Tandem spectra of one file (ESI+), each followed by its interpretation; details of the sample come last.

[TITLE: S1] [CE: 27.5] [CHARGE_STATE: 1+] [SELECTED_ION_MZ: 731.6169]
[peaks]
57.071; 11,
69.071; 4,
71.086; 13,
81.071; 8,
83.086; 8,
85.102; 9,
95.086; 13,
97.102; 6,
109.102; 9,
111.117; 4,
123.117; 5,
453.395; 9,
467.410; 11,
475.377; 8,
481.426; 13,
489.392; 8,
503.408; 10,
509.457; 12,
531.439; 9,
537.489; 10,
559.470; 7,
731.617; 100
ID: Tentative composition C44H84NaO6+. Eluted at 17.7 min.
Peak assignments: 57.071 C4H9+ | 69.071 C5H9+ | 71.086 C5H11+ | 81.071 C6H9+ | 83.086 C6H11+ | 85.102 C6H13+ | 95.086 C7H11+ | 97.102 C7H13+ | 109.102 C8H13+ | 111.117 C8H15+ | 475.377 C28H52NaO4+ | 489.392 C29H54NaO4+ | 503.408 C30H56NaO4+ | 531.439 C32H60NaO4+ | 559.470 C34H64NaO4+ | 731.617 precursor

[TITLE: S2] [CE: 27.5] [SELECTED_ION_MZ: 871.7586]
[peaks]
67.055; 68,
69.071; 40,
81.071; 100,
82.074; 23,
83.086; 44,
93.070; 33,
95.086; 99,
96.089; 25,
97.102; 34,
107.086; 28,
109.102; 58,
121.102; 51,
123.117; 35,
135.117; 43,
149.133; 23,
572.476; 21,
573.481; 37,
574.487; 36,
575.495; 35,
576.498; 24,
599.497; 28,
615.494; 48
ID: The ion is C55H100NO6+. Likely class: Glycerolipids. What was isolated is the M+1 isotope of that ion. (p = 0.96). Eluted at 17.7 min.

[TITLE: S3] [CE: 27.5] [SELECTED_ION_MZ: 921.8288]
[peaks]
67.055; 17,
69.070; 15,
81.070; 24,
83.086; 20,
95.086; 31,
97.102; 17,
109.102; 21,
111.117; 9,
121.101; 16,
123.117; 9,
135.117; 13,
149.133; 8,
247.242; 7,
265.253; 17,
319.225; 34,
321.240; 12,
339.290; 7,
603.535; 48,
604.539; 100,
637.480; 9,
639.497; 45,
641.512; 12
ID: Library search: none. No confident formula. Small ions: 149.133 C11H17+, 111.117 C8H15+, 109.102 C8H13+, 97.102 C7H13+, 95.086 C7H11+, 83.086 C6H11+, 81.070 C6H9+, 69.070 C5H9+, 67.055 C5H7+. The spectrum may be mixed. Eluted at 17.7 min.

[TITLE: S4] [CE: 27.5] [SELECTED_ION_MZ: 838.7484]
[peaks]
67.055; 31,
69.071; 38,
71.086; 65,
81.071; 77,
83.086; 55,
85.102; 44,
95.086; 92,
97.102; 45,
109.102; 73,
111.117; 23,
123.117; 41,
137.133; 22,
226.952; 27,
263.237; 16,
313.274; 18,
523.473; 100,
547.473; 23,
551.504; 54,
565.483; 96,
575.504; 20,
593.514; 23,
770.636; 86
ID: Tentative composition C51H100NO7+. The spectrum may be mixed. Eluted at 17.7 min.
Peak assignments: 67.055 C5H7+ | 69.071 C5H9+ | 71.086 C5H11+ | 81.071 C6H9+ | 83.086 C6H11+ | 85.102 C6H13+ | 95.086 C7H11+ | 97.102 C7H13+ | 109.102 C8H13+ | 111.117 C8H15+ | 137.133 C10H17+ | 313.274 C19H37O3+ | 523.473 C33H63O4+ | 551.504 C35H67O4+ | 565.483 C35H65O5+ | 593.514 C37H69O5+

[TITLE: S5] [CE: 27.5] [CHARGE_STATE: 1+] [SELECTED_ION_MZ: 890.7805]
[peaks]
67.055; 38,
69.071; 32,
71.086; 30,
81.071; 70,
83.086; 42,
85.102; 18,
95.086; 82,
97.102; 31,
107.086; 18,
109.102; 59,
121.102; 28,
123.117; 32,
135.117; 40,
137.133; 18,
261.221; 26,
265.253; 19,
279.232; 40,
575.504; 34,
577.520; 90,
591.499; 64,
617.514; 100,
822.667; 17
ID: The ion is C55H104NO7+. Likely class: Glycerolipids. (p = 0.99). Eluted at 17.7 min.
Peak assignments: 67.055 C5H7+ | 69.071 C5H9+ | 71.086 C5H11+ | 81.071 C6H9+ | 83.086 C6H11+ | 85.102 C6H13+ | 95.086 C7H11+ | 97.102 C7H13+ | 107.086 C8H11+ | 109.102 C8H13+ | 137.133 C10H17+ | 577.520 C37H69O4+

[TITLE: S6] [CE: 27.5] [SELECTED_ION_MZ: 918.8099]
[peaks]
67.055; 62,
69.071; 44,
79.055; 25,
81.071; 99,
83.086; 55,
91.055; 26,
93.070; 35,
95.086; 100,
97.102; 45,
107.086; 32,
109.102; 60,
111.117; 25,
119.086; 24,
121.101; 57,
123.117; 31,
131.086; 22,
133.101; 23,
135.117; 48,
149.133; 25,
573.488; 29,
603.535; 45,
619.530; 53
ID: Tentative composition C57H108NO7+. The spectrum may be mixed. Eluted at 17.7 min.
Peak assignments: 67.055 C5H7+ | 69.071 C5H9+ | 79.055 C6H7+ | 81.071 C6H9+ | 83.086 C6H11+ | 91.055 C7H7+ | 93.070 C7H9+ | 95.086 C7H11+ | 97.102 C7H13+ | 107.086 C8H11+ | 109.102 C8H13+ | 111.117 C8H15+ | 119.086 C9H11+ | 131.086 C10H11+ | 133.101 C10H13+ | 149.133 C11H17+ | 573.488 C37H65O4+

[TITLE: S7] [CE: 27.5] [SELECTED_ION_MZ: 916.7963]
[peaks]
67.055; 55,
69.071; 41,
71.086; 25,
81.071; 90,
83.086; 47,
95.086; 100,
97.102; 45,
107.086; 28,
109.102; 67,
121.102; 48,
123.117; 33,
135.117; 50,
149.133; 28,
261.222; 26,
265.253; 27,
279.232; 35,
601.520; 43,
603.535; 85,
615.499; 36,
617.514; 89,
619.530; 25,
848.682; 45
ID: Tentative composition C57H106NO7+. (p = 0.81). Eluted at 17.7 min.
Peak assignments: 67.055 C5H7+ | 69.071 C5H9+ | 71.086 C5H11+ | 81.071 C6H9+ | 83.086 C6H11+ | 95.086 C7H11+ | 97.102 C7H13+ | 107.086 C8H11+ | 109.102 C8H13+ | 149.133 C11H17+ | 261.222 C18H29O+ | 265.253 C18H33O+ | 279.232 C18H31O2+ | 601.520 C39H69O4+ | 603.535 C39H71O4+

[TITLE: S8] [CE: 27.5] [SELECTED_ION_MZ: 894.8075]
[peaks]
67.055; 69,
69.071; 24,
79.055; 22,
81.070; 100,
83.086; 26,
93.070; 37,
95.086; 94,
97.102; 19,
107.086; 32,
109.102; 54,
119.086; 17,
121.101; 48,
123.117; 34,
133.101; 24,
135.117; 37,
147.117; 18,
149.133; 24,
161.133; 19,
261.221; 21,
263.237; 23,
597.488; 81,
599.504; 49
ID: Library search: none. No confident formula. Small ions: 149.133 C11H17+, 133.101 C10H13+, 119.086 C9H11+, 109.102 C8H13+, 107.086 C8H11+, 97.102 C7H13+, 95.086 C7H11+, 93.070 C7H9+, 83.086 C6H11+, 81.070 C6H9+, 79.055 C6H7+, 69.071 C5H9+, 67.055 C5H7+. The spectrum may be mixed. Eluted at 17.7 min.

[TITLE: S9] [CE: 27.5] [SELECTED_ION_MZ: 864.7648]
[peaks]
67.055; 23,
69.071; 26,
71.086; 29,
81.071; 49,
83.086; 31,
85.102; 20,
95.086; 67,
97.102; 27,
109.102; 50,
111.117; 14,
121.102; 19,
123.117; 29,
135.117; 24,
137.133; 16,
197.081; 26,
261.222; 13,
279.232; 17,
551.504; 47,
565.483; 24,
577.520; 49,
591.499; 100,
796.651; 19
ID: Tentative composition C53H102NO7+. Eluted at 17.8 min.
Peak assignments: 67.055 C5H7+ | 69.071 C5H9+ | 71.086 C5H11+ | 81.071 C6H9+ | 83.086 C6H11+ | 85.102 C6H13+ | 95.086 C7H11+ | 97.102 C7H13+ | 109.102 C8H13+ | 111.117 C8H15+ | 137.133 C10H17+ | 197.081 C10H13O4+ | 261.222 C18H29O+ | 279.232 C18H31O2+ | 551.504 C35H67O4+ | 565.483 C35H65O5+ | 577.520 C37H69O4+ | 591.499 C37H67O5+

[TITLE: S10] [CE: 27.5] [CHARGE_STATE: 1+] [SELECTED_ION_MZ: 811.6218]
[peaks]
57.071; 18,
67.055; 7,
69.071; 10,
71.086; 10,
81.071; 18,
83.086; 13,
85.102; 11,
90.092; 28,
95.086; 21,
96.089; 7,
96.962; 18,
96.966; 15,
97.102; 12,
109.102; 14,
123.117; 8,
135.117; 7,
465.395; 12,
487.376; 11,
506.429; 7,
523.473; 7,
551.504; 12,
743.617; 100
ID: The ion is C49H88KO6+. Another ion of the same compound would help confirm this. Eluted at 17.8 min.

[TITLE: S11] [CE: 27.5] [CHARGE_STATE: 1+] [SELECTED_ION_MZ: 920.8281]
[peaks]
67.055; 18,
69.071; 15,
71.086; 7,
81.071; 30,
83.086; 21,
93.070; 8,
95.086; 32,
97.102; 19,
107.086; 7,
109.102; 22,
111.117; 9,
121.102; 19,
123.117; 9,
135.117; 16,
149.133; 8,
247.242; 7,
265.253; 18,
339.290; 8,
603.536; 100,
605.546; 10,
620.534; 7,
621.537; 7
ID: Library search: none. No confident formula. Small ions: 149.133 C11H17+, 111.117 C8H15+, 109.102 C8H13+, 107.086 C8H11+, 97.102 C7H13+, 95.086 C7H11+, 93.070 C7H9+, 83.086 C6H11+, 81.071 C6H9+, 71.086 C5H11+, 69.071 C5H9+, 67.055 C5H7+. Eluted at 17.8 min.

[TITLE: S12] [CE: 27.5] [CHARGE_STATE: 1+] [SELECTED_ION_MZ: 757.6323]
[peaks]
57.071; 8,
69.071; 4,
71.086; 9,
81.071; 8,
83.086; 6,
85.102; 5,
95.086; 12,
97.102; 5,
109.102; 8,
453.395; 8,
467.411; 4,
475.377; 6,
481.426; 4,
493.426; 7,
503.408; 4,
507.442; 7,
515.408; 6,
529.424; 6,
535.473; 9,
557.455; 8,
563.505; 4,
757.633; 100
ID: Tentative composition C46H86NaO6+. Eluted at 17.8 min.
Peak assignments: 57.071 C4H9+ | 69.071 C5H9+ | 71.086 C5H11+ | 81.071 C6H9+ | 83.086 C6H11+ | 85.102 C6H13+ | 95.086 C7H11+ | 97.102 C7H13+ | 109.102 C8H13+ | 475.377 C28H52NaO4+ | 503.408 C30H56NaO4+ | 515.408 C31H56NaO4+ | 529.424 C32H58NaO4+ | 557.455 C34H62NaO4+ | 757.633 precursor

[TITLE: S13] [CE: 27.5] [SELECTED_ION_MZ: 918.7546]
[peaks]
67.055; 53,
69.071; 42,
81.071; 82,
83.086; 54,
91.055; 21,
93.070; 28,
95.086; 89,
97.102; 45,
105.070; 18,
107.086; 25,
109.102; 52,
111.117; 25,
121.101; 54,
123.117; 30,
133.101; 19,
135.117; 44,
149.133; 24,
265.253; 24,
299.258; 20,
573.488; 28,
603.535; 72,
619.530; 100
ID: The ion is C59H100NO6+. Likely class: Glycerolipids. (p = 0.98) The spectrum may be mixed. Eluted at 17.8 min.
Peak assignments: 67.055 C5H7+ | 69.071 C5H9+ | 81.071 C6H9+ | 83.086 C6H11+ | 91.055 C7H7+ | 93.070 C7H9+ | 95.086 C7H11+ | 97.102 C7H13+ | 105.070 C8H9+ | 107.086 C8H11+ | 109.102 C8H13+ | 111.117 C8H15+ | 133.101 C10H13+ | 149.133 C11H17+ | 573.488 C37H65O4+ | 603.535 C39H71O4+

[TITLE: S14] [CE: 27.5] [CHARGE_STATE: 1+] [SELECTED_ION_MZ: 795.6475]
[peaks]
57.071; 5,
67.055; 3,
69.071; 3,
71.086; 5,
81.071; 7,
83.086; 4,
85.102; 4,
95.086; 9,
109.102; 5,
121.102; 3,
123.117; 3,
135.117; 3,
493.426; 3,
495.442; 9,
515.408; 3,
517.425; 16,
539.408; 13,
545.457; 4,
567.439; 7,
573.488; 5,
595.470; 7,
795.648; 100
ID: Likely formula C49H88O6 ([M+Na]+, ion C49H88NaO6+). Likely class: Glycerolipids. (p = 0.80). Eluted at 17.8 min.
Peak assignments: 57.071 C4H9+ | 67.055 C5H7+ | 69.071 C5H9+ | 71.086 C5H11+ | 81.071 C6H9+ | 83.086 C6H11+ | 85.102 C6H13+ | 95.086 C7H11+ | 109.102 C8H13+ | 515.408 C31H56NaO4+ | 517.425 C31H58NaO4+ | 539.408 C33H56NaO4+ | 567.439 C35H60NaO4+ | 595.470 C37H64NaO4+ | 795.648 precursor

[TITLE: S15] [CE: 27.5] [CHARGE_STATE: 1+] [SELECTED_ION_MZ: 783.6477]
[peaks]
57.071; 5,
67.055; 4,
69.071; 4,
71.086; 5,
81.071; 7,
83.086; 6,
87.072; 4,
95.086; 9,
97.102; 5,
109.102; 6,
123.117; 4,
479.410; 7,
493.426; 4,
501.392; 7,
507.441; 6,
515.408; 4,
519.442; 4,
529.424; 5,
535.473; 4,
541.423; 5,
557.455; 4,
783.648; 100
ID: Likely formula C48H88O6 ([M+Na]+, ion C48H88NaO6+). Likely class: Glycerolipids. (p = 0.79). Eluted at 17.9 min.
Peak assignments: 57.071 C4H9+ | 67.055 C5H7+ | 69.071 C5H9+ | 71.086 C5H11+ | 81.071 C6H9+ | 83.086 C6H11+ | 95.086 C7H11+ | 97.102 C7H13+ | 109.102 C8H13+ | 501.392 C30H54NaO4+ | 515.408 C31H56NaO4+ | 529.424 C32H58NaO4+ | 541.423 C33H58NaO4+ | 557.455 C34H62NaO4+ | 783.648 precursor

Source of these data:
Organism or sample type: Homo sapiens
Acquired on: Thermo Q Exactive Orbitrap
Study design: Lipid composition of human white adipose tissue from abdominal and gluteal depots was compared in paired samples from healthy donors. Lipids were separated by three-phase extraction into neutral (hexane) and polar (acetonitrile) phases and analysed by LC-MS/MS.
Extract: hexane phase (neutral lipids)
Material: adipose tissue
Clinical group: healthy
Run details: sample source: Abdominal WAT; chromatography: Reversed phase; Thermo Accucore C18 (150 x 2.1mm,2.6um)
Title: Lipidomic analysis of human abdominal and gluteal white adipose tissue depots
